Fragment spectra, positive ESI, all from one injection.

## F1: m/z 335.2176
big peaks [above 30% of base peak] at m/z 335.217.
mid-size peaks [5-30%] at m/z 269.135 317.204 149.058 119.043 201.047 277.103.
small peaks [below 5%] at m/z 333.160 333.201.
Ion formula probably C18H32NaO4+. A better scan would help confirm this. It comes off at 319 s.

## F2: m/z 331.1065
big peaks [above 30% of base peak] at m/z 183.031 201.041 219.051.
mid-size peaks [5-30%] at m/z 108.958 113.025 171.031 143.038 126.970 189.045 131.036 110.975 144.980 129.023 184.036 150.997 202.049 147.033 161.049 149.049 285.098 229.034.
Fragments with one fitting formula: 113.025 C5H5O3+. Formula candidates: C12H19N4O5S+ 0.15. It comes off at 320 s.

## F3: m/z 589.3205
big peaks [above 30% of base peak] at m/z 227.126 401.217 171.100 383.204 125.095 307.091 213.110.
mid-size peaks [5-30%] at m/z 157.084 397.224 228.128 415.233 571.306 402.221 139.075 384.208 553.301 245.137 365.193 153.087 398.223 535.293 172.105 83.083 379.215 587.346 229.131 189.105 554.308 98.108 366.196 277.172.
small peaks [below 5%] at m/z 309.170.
Mass differences fit H2O to 571.306, 2 H2O to 553.301. Fragment formulas: 401.217 C20H33O8+, 383.204 C20H31O7+, 227.126 C12H19O4+. Ion formula probably C29H49O12+. It comes off at 327 s.

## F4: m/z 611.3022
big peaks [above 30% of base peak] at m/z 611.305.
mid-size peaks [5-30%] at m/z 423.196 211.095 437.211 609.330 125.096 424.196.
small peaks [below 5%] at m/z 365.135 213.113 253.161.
Ion formula probably C29H48NaO12+. It comes off at 328 s.

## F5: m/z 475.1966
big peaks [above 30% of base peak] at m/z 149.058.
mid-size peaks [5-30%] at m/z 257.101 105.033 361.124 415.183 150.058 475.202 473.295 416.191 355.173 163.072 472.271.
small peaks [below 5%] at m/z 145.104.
C25H31O9+; most likely C25H30O9 as [M+H]+. No structure assigned. Likely class: Benzene and substituted derivatives. Another ion of the same compound would help confirm this. Estimated probability 0.86. It comes off at 333 s.

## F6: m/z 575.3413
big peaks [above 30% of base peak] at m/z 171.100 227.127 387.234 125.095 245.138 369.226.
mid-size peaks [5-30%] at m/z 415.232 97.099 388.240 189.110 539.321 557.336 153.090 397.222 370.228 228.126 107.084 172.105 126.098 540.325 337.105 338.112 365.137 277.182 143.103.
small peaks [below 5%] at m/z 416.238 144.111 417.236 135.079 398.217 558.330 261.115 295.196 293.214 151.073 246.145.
Mass differences fit 2 H2O to 539.321. Fragments: 227.127 C12H19O4+, 171.100 C9H15O3+. Ion formula probably C29H51O11+. It comes off at 333 s.

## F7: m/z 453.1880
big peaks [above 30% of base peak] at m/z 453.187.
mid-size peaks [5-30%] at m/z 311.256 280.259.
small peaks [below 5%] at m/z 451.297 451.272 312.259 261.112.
Ion formula C24H30NaO7+; adduct and structure open. Another ion of the same compound would help confirm this. It comes off at 350 s.

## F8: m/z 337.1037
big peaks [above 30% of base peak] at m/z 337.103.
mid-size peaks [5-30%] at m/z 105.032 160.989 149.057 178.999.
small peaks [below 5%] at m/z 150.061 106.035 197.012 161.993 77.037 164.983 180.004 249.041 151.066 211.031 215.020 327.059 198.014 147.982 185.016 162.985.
Likely Diethylene glycol dibenzoate, O=C(OCCOCCOC(=O)c1ccccc1)c1ccccc1 (C18H18O5, [M+Na]+). Likely class: Benzene and substituted derivatives. Estimated probability 0.85. It comes off at 351 s.
Possible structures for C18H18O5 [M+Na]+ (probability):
85% Diethylene glycol dibenzoate, O=C(OCCOCCOC(=O)c1ccccc1)c1ccccc1
15% not listed

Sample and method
Species: Homo sapiens
MS platform: maXis
Clinical group: pregnant
Treatment: after probiotic supplement
Method: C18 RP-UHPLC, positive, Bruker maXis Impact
Material: vaginal swab
Data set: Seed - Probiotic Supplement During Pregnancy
Keywords: vaginal swabs, rectal swabs, urine, probiotic, pregnant
